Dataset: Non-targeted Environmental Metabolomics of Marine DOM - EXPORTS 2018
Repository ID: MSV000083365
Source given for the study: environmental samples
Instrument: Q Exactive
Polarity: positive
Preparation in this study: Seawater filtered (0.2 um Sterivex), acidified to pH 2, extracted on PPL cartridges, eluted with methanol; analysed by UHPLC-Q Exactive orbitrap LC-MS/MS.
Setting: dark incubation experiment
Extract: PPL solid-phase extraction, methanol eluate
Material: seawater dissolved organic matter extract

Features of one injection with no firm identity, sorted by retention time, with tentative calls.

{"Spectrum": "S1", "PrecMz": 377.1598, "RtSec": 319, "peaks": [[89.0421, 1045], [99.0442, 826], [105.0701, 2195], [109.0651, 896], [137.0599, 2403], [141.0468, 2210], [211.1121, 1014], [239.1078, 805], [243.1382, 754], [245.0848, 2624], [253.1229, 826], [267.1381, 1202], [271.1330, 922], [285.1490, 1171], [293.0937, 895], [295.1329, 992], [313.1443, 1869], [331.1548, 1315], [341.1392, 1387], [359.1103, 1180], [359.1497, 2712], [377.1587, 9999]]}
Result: Peaks explained: 359.1497 C20H23O6+, 341.1392 C20H21O5+, 331.1548 C19H23O5+, 313.1443 C19H21O4+, 137.0599 C8H9O2+, 105.0701 C8H9+. Ion C20H25O7+, likely [M+H]+ of C20H24O7; structure open. Confidence 0.77.
Ranked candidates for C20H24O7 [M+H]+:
- Ailanthone, C=C1C(O)C2(O)OCC34C(CC5C(C)=CC(=O)C(O)C5(C)C23)OC(=O)CC14 (0.10)
- not listed (0.90)

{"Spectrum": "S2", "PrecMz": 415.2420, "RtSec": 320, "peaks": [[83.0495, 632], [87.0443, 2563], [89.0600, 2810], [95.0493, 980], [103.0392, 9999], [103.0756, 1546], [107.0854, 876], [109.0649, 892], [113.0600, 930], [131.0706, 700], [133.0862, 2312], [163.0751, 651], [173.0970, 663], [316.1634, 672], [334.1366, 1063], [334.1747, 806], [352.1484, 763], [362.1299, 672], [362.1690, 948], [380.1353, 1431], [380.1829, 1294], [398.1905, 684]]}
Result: Fragments with one fitting formula: 103.0392 C4H7O3+, 89.0600 C4H9O2+, 87.0443 C4H7O2+.

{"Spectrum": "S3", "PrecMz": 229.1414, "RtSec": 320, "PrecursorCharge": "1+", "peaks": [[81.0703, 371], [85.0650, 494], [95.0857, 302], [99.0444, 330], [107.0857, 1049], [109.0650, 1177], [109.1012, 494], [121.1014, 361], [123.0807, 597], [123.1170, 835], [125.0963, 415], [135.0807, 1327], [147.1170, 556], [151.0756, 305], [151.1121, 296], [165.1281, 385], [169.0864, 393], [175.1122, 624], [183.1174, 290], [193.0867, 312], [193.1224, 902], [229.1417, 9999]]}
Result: Ion formula C10H22NaO4+; adduct and structure open. Likely class: Organooxygen compounds. This ion alone may not settle the call. Confidence 0.94.

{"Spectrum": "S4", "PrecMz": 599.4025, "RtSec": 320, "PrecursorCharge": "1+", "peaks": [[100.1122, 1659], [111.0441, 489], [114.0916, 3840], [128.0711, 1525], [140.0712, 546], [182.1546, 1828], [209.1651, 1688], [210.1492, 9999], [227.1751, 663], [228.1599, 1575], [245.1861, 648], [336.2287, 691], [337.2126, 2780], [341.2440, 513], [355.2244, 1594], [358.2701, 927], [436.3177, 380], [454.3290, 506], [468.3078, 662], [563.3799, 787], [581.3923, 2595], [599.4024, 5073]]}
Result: Main product ions: 581.3923 C30H53N4O7+, 337.2126 C18H29N2O4+, 210.1492 C12H20NO2+, 209.1651 C12H21N2O+, 182.1546 C11H20NO+, 114.0916 C6H12NO+. Tentatively O=C(O)CCCCCNC(=O)CCCCCNC(=O)CCCCCNC(=O)CCCCCNC(=O)CCCCC(=O)O or a related isomer (C30H54N4O8, [M+H]+). Likely class: Fatty Acyls. Confidence 0.52.
Ranked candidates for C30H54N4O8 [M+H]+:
- O=C(O)CCCCCNC(=O)CCCCCNC(=O)CCCCCNC(=O)CCCCCNC(=O)CCCCC(=O)O (0.13)
- not listed (0.87)

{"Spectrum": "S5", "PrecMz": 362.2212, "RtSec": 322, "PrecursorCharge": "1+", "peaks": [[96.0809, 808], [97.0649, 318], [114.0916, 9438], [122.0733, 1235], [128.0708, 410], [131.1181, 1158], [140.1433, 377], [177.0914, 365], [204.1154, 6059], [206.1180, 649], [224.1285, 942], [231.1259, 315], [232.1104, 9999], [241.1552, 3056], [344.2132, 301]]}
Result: Fragments with one fitting formula: 131.1181 C6H15N2O+, 114.0916 C6H12NO+, 96.0809 C6H10N+.

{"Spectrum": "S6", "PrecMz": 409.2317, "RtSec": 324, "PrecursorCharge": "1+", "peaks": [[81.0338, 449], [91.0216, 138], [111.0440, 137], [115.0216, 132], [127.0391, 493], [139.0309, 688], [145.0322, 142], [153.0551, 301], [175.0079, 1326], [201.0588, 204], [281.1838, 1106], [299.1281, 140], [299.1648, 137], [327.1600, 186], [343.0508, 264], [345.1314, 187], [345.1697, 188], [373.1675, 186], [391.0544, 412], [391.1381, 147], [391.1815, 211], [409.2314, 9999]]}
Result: Ion formula C19H34N2NaO6+; adduct and structure open. This ion alone may not settle the call.

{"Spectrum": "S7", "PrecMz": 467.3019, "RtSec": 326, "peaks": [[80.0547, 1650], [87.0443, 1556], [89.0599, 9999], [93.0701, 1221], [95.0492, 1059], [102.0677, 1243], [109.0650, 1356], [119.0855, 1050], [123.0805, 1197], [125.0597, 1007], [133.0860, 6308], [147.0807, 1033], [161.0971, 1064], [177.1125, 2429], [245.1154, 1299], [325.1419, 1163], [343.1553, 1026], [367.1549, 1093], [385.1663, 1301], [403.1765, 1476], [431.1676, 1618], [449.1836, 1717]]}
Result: Fragments with one fitting formula: 133.0860 C6H13O3+, 89.0599 C4H9O2+, 87.0443 C4H7O2+.

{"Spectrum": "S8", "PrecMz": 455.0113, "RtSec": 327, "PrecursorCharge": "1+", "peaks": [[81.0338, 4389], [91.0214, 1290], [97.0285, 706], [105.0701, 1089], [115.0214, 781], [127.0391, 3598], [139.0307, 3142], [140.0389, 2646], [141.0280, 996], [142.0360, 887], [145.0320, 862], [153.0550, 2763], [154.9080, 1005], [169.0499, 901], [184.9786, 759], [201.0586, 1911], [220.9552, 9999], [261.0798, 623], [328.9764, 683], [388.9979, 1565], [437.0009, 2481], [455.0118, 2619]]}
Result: Precursor loses H2O to 437.0009. Fragments with one fitting formula: 153.0550 C8H9O3+, 127.0391 C6H7O3+, 81.0338 C5H5O+.
